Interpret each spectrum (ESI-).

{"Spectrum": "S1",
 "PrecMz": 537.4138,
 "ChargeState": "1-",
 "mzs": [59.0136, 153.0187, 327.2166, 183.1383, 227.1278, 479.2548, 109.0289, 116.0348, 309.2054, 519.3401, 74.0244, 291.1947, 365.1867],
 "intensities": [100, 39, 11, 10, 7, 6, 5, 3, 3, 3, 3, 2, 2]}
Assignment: Small ions: 109.0289 C6H5O2-, 59.0136 C2H3O2-. Observed at 263 s. Collision energy 30.

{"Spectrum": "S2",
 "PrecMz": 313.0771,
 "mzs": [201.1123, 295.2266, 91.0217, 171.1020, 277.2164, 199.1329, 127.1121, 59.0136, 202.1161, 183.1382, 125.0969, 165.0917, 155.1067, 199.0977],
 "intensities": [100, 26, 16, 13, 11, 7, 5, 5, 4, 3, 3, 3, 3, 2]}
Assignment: Formula candidates: C11H21O6S2- 0.54. The first would be C11H22O6S2 as [M-H]-. If C11H21O6S2-: peaks explained: 201.1123 C10H17O4-, 199.1329 C11H19O3-, 171.1020 C9H15O3-, 127.1121 C8H15O-, 91.0217 C3H7OS-, 59.0136 C2H3O2-. The spectrum may be mixed. Observed at 265 s. Collision energy 30.

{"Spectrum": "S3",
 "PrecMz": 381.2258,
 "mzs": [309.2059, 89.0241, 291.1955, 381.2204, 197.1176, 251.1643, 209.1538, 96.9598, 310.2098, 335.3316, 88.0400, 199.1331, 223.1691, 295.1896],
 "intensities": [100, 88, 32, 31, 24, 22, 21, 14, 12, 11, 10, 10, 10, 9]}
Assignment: Formula candidates: C21H33O6- 0.50. The first would be C21H34O6 as [M-H]-. If C21H33O6-: fragments: 309.2059 C18H29O4-, 295.1896 C17H27O4-, 291.1955 C18H27O3-, 251.1643 C15H23O3-, 223.1691 C14H23O2-, 209.1538 C13H21O2-, 199.1331 C11H19O3-, 197.1176 C11H17O3-, 89.0241 C3H5O3-. Observed at 268 s. Collision energy 30.

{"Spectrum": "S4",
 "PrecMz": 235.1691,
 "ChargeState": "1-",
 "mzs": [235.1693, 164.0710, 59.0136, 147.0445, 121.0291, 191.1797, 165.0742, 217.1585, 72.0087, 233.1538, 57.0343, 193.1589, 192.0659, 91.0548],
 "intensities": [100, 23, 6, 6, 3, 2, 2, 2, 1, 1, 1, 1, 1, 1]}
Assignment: Composition C15H23O2-; not identified further. Observed at 269 s. Collision energy 30.

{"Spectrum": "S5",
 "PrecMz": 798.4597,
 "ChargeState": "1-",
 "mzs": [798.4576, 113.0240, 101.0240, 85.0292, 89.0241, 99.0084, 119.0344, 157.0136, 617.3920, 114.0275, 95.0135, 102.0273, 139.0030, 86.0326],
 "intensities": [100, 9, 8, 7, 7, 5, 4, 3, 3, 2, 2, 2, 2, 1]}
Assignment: Small ions: 157.0136 C6H5O5-, 119.0344 C4H7O4-, 113.0240 C5H5O3-, 101.0240 C4H5O3-, 99.0084 C4H3O3-, 95.0135 C5H3O2-, 89.0241 C3H5O3-, 85.0292 C4H5O2-. Often a marker: 113.0240 (hexuronic acid or hexose fragment), 89.0241 (lactate); isomers are possible. Observed at 271 s. Collision energy 30.

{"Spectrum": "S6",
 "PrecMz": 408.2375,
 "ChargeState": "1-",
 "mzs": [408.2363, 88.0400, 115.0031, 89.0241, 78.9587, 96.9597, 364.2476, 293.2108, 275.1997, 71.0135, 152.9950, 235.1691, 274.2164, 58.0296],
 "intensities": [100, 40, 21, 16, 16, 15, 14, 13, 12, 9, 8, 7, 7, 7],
 "ann": ["precursor", "C3H6NO2-", "C4H3O4-", "C3H5O3-", "", "", "C21H34NO4-", "C18H29O3-", "C18H27O2-", "C3H3O2-", "", "C15H23O2-", "C18H28NO-", "C2H4NO-"]}
Assignment: Ion formula probably C22H34NO6-. Observed at 272 s. Collision energy 30.

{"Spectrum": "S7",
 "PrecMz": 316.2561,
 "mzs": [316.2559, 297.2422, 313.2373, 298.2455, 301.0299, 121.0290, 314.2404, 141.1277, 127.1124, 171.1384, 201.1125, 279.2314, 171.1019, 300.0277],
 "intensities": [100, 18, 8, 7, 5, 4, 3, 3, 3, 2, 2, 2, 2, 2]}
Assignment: Likely 9,10-Dihydroxystearic acid, CCCCCCCCC(O)C(O)CCCCCCCC(=O)O or a close isomer (C18H36O4, [M-H]-). Class: Fatty Acyls. The selected precursor is its M+1 isotope peak. Observed at 273 s. Collision energy 30.

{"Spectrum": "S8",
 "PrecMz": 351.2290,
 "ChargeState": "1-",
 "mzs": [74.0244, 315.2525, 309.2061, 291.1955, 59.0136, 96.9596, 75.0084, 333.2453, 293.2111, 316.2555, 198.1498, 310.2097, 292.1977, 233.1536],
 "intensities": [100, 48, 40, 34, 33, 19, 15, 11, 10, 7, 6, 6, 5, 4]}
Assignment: Composition C18H36ClO4-; not identified further. This ion alone may not settle the call. Some main peaks are unassigned, so the spectrum may be mixed. Observed at 274 s. Collision energy 30.

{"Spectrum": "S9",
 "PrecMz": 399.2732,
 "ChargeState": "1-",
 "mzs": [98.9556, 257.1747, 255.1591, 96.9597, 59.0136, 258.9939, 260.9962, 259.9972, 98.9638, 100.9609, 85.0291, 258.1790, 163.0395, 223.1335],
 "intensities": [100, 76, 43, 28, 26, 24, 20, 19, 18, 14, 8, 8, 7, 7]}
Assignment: Ion formula probably C22H39O6-. Observed at 274 s. Collision energy 30.

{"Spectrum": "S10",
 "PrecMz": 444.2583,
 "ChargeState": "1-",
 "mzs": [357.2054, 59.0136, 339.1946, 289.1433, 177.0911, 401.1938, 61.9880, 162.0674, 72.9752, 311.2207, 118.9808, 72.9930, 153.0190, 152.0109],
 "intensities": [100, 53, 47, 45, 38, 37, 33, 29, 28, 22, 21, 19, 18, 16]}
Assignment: Small ions: 72.9930 C2HO3-, 59.0136 C2H3O2-. Observed at 275 s. Collision energy 30.

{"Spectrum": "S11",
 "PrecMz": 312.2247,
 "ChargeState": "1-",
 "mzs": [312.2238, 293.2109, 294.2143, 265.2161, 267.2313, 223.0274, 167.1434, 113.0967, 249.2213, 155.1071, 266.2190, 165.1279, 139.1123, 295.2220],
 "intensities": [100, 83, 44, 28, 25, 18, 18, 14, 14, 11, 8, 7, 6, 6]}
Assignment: Composition C18H31O4-; not identified further. The selected precursor is its M+1 isotope peak. Observed at 276 s. Collision energy 30.

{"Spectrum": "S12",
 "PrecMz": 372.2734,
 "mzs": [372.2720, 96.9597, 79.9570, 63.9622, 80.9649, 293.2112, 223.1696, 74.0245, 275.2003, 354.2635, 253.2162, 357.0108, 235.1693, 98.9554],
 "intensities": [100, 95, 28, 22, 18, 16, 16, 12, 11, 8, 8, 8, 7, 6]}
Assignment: Ion formula probably C20H38NO5-. This scan alone may not settle the call. The spectrum may be mixed. Observed at 277 s. Collision energy 30.

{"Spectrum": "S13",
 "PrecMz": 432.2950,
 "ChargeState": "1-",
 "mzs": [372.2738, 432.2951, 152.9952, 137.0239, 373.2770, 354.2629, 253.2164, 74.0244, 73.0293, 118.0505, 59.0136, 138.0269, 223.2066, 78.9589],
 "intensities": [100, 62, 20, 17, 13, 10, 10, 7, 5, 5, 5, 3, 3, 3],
 "ann": ["C20H38NO5-", "precursor", "", "C7H5O3-", "", "C20H36NO4-", "C16H29O2-", "C2H4NO2-", "C3H5O2-", "C4H8NO3-", "C2H3O2-", "", "", ""]}
Assignment: Ion formula probably C22H42NO7-. Observed at 278 s. Collision energy 30.

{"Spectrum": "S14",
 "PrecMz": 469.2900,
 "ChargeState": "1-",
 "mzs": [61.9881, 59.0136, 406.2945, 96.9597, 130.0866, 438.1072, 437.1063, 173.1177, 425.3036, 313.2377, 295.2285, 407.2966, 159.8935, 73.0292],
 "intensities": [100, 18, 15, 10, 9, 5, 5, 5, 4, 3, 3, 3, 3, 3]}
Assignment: Formula candidates: C24H41N2O7- 0.59. If C24H41N2O7-: peaks explained: 173.1177 C9H17O3-, 130.0866 C6H12NO2-, 59.0136 C2H3O2-. Observed at 279 s. Collision energy 30.

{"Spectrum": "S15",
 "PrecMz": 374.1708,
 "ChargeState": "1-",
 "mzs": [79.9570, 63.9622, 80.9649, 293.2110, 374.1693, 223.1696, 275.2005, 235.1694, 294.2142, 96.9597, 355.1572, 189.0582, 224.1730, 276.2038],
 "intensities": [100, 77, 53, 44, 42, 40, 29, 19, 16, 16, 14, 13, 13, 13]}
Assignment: Ion formula probably C18H29O6S-. The selected precursor is its M+1 isotope peak. Observed at 280 s. Collision energy 30.

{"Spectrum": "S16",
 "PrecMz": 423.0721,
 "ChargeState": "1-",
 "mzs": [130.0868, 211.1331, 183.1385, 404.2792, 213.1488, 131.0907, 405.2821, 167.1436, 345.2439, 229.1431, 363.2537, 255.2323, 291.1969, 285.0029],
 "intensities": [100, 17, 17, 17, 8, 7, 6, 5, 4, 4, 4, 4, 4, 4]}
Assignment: Small ions: 167.1436 C11H19O-, 130.0868 C6H12NO2-. The spectrum may be mixed. Observed at 280 s. Collision energy 30.

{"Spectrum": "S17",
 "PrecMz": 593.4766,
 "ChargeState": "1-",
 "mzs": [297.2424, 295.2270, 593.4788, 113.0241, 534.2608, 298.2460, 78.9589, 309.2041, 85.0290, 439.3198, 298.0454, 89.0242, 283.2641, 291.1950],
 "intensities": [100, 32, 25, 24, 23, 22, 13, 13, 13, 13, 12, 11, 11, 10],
 "ann": ["C18H33O3-", "C18H31O3-", "precursor", "C5H5O3-", "", "", "", "", "C4H5O2-", "", "", "C3H5O3-", "", "C18H27O3-"]}
Assignment: Composition C36H65O6-; not identified further. Class: Fatty Acyls. This scan alone may not settle the call. Observed at 280 s. Collision energy 30.

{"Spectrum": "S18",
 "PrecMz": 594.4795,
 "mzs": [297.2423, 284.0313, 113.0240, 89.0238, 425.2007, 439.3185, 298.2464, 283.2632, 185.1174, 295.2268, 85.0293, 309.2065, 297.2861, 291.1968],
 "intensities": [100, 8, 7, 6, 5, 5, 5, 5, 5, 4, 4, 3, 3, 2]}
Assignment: C36H65O6-; most likely C36H66O6 as [M-H]-. No structure assigned. Class: Fatty Acyls. The selected precursor is its M+1 isotope peak. Observed at 282 s. Collision energy 30.

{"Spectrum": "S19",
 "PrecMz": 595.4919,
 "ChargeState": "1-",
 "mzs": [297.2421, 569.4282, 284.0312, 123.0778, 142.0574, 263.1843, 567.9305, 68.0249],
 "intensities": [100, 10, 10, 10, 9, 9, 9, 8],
 "ann": ["C18H33O3-", "", "", "", "", "C13H27O5-", "", ""]}
Assignment: Ion formula probably C36H67O6-. Observed at 283 s. Collision energy 30.

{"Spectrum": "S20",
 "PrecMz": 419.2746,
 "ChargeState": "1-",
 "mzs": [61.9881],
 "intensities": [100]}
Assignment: Formula candidates: C20H39N2O7- 0.67. Observed at 284 s. Collision energy 30.

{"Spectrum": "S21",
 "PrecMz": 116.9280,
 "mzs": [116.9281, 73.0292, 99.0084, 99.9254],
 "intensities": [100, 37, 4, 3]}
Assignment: Unknown. The spectrum may be mixed. Observed at 286 s. Collision energy 30.

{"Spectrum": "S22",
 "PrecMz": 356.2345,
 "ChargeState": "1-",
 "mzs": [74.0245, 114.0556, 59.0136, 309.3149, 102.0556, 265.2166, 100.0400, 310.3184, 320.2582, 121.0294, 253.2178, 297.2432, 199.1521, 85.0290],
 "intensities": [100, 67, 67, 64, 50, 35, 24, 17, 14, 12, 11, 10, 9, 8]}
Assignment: Formula candidates: C20H35ClNO2- 0.17. Mass differences fit HCl to 320.2582. Small ions: 114.0556 C5H8NO2-, 102.0556 C4H8NO2-, 100.0400 C4H6NO2-, 85.0290 C4H5O2-, 74.0245 C2H4NO2-, 59.0136 C2H3O2-. Often a marker: 74.0245 (glycinate); isomers are possible. Observed at 287 s. Collision energy 30.

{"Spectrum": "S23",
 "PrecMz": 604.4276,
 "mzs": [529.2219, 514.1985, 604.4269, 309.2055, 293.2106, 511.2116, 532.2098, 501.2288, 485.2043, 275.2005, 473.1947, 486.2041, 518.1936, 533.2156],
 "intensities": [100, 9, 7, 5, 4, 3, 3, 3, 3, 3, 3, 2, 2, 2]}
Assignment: Composition C36H59O7-; not identified further. The selected precursor is its M+1 isotope peak. Observed at 287 s. Collision energy 30.

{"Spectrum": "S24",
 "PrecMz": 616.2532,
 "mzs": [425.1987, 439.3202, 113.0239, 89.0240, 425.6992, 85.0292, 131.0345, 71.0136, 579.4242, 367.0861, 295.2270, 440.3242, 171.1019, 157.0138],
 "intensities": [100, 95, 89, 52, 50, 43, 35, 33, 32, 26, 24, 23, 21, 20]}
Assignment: Small ions: 171.1019 C9H15O3-, 157.0138 C6H5O5-, 131.0345 C5H7O4-, 113.0239 C5H5O3-, 89.0240 C3H5O3-, 85.0292 C4H5O2-, 71.0136 C3H3O2-. Often a marker: 113.0239 (hexuronic acid or hexose fragment), 89.0240 (lactate); isomers are possible. The spectrum may be mixed. Observed at 287 s. Collision energy 30.

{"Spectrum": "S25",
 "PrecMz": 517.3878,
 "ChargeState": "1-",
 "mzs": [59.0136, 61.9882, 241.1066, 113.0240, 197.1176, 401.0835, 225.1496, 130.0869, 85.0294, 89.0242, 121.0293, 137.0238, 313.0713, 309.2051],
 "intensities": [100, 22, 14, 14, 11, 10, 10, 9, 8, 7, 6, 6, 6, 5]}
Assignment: Formula candidates: C32H53O5- 0.88. If C32H53O5-: fragments: 309.2051 C18H29O4-, 241.1066 C12H17O5-, 225.1496 C13H21O3-, 197.1176 C11H17O3-, 137.0238 C7H5O3-, 121.0293 C7H5O2-, 113.0240 C5H5O3-, 89.0242 C3H5O3-, 85.0294 C4H5O2-, 59.0136 C2H3O2-. Observed at 288 s. Collision energy 30.

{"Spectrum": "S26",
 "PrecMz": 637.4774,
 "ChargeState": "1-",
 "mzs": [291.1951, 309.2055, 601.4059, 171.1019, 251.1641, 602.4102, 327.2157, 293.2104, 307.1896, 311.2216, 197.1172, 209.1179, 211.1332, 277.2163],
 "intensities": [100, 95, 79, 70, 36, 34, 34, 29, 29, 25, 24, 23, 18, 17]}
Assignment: Small ions: 171.1019 C9H15O3-. Observed at 289 s. Collision energy 30.

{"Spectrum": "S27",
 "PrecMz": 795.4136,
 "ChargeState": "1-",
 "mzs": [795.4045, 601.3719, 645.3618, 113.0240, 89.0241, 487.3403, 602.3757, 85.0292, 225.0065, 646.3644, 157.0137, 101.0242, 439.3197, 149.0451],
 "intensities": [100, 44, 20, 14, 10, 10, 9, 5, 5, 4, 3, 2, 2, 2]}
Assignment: Small ions: 157.0137 C6H5O5-, 113.0240 C5H5O3-, 101.0242 C4H5O3-, 89.0241 C3H5O3-, 85.0292 C4H5O2-. Often a marker: 113.0240 (hexuronic acid or hexose fragment), 89.0241 (lactate); isomers are possible. Observed at 296 s. Collision energy 30.

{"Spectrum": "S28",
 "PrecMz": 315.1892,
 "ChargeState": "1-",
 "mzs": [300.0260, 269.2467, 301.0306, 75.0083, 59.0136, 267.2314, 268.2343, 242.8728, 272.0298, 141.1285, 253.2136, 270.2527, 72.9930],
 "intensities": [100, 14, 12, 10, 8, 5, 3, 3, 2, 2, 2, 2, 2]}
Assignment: Small ions: 75.0083 C2H3O3-, 59.0136 C2H3O2-. Observed at 302 s. Collision energy 30.

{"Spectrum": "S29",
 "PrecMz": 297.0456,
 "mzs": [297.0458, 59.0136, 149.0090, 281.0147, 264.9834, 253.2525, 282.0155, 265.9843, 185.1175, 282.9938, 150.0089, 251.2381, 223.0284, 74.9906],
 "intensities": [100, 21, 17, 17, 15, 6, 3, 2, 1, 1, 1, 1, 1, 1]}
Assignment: Formula candidates: C10H17O6S2- 0.28. Small ions: 59.0136 C2H3O2-. Observed at 305 s. Collision energy 30.

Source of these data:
Species: Medicago sativa (alfalfa silage)
MS platform: Thermo Orbitrap Exploris 120
Study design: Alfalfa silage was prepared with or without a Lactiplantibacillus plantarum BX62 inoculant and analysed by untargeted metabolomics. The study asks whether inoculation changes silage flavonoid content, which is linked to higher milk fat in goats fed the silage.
This injection: treatment: no inoculation (water spray control); method: negative mode; material: alfalfa silage; chromatography: Reversed phase; Phenomenex Kinetex HILIC (50 x 2.1 mm, 2.6 μm); sample source: CK Silage
Study: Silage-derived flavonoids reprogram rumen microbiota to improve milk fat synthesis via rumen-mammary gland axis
